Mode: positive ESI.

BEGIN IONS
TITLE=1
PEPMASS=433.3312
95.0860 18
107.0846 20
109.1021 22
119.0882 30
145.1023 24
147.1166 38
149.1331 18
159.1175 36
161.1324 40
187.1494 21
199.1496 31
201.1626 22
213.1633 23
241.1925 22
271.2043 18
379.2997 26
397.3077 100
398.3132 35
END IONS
Composition C27H45O4+; not identified further. This scan alone may not settle the call. Elutes at 6.6 min.

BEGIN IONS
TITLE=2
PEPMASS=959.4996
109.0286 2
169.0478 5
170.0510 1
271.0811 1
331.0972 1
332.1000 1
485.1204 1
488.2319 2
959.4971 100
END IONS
Likely formula C49H76O17 ([M+Na]+, ion C49H76NaO17+). This ion alone may not settle the call. (p = 0.80). Elutes at 6.7 min.
Peaks:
- 109.0286: C6H5O2+
- 169.0478: C6H10NaO4+
- 271.0811: C12H15O7+
- 331.0972: C21H15O4+
- 959.4971: precursor

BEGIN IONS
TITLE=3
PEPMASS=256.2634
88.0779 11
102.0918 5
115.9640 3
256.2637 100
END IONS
Likely formula C16H33NO ([M+H]+, ion C16H34NO+). Elutes at 7.9 min.

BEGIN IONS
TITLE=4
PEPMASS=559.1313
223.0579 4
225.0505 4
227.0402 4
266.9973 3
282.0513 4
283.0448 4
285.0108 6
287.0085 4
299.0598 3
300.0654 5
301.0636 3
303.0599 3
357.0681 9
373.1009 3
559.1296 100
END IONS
Likely siloxane background ion. This scan alone may not settle the call. (p = 0.93). Elutes at 8.5 min.

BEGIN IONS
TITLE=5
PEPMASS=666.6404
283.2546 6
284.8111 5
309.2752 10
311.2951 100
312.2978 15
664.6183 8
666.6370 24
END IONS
Ranked ion formulas (unconfirmed): C42H84NO4+, score 0.45. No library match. Elutes at 9.2 min.

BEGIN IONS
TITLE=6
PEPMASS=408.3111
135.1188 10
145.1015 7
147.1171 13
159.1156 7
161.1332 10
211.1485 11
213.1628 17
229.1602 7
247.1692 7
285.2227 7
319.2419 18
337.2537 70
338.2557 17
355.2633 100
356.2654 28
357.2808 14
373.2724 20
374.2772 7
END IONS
Tentatively 7alpha-hydroxy-3-oxo-5beta-cholan-24-oate, CC(CCC(=O)O)C1CCC2C3C(O)CC4CC(=O)CCC4(C)C3CCC12C or a related isomer (C24H38O4, [M+NH4]+). Likely class: Steroids and steroid derivatives. (p = 0.68). Elutes at 6.1 min.
Peaks:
- 145.1015: C11H13+
- 147.1171: C11H15+
- 161.1332: C12H17+
- 211.1485: C16H19+ (C8H23NO4 lost)
- 213.1628: C16H21+ (C8H21NO4 lost)
- 247.1692: C16H23O2+ (C8H19NO2 lost)
- 319.2419: C24H31+ (H11NO4 lost)
- 337.2537: C24H33O+ (H9NO3 lost)
- 355.2633: C24H35O2+ (2 H2O + NH3 lost)
- 373.2724: C24H37O3+ (H2O + NH3 lost)
Possible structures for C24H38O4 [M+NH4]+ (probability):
- 7alpha-hydroxy-3-oxo-5beta-cholan-24-oate, CC(CCC(=O)O)C1CCC2C3C(O)CC4CC(=O)CCC4(C)C3CCC12C, p=41%
- 12alpha-hydroxy-3-oxo-5beta-cholan-24-oate, CC(CCC(=O)O)C1CCC2C3CCC4CC(=O)CCC4(C)C3CC(O)C12C, p=24%
- 3beta-Hydroxy-11-oxo-5beta-cholan-24-oic Acid, CC(CCC(=O)O)C1CCC2C3CCC4CC(O)CCC4(C)C3C(=O)CC12C, p=6%
- CC(CCC(=O)O)C1CCC2C3CC(=O)C4CC(O)CCC4(C)C3CCC12C, p=5%
- other, p=24%

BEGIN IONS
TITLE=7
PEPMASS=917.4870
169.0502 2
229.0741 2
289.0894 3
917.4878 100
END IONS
Likely formula C47H74O16 ([M+Na]+, ion C47H74NaO16+). This ion alone may not settle the call. (p = 0.75). Elutes at 6.2 min.
Peaks:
- 169.0502: C8H9O4+
- 289.0894: C10H18NaO8+
- 917.4878: precursor

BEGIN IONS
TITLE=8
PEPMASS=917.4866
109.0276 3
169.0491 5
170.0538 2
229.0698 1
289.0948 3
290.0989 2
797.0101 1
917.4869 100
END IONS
Likely formula C47H74O16 ([M+Na]+, ion C47H74NaO16+). This ion alone may not settle the call. (p = 0.75). Elutes at 6.2 min.
Peaks:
- 109.0276: C6H5O2+
- 169.0491: C8H9O4+
- 229.0698: C10H13O6+
- 290.0989: C12H18O8+•
- 917.4869: precursor

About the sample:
Organism or sample type: Acinonyx jubatus
Instrument: maXis
Sample metadata: time: day 12 of diet change; health: healthy; material: feces
Data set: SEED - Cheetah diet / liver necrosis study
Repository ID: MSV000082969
